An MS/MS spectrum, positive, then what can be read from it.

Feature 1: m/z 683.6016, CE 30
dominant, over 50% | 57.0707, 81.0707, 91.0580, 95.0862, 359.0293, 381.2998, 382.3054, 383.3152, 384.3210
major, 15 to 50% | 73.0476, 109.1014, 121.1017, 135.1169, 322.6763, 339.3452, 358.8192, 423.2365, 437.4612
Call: The ion is C41H80NO6+. The selected precursor is its M+1 isotope peak. Retention time: 41.6 min.

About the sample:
Source given for the study: Reticulitermes speratus
Acquired on: Q Exactive
Run details: isolate: SMC_MT552; tissue: Soldier midgut content; organism: Reticulitermes speratus
